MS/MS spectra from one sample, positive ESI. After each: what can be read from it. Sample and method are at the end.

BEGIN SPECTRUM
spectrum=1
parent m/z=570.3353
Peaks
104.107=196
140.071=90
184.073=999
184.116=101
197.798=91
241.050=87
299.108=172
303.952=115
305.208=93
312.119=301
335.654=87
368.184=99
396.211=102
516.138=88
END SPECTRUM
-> Low-mass fragments fit 140.071 C7H10NO2+, 104.107 C5H14NO+. RT = 5.3 min

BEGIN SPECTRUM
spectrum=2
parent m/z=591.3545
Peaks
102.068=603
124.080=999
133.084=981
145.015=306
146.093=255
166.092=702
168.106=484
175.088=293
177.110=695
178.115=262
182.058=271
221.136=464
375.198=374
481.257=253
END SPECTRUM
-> Best ion formula, uncertain: C26H55O14+. The call may need more than this one scan. Much of the strong signal is not assigned to this ion. RT = 3.5 min

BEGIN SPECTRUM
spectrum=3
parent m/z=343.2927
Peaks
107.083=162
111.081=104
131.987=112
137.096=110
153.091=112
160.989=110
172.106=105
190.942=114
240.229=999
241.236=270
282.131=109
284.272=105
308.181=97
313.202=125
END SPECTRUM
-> Best ion formula, uncertain: C19H39N2O3+. (p = 0.77). RT = 4.1 min.
Annotated peaks: 240.229 C15H30NO+ (loss of C4H9NO2); 153.091 C9H13O2+ (loss of C10H26N2O); 137.096 C9H13O+; 111.081 C7H11O+

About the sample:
Organism: Homo sapiens
Acquired on: maXis
Preparation in this study: 2013 protocol into aqueous and organic fractions; UPLC-QTOF MS on a maXis instrument.
Method: organic extract, maXis
Material: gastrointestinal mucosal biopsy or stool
Project: Human dataset
Accession: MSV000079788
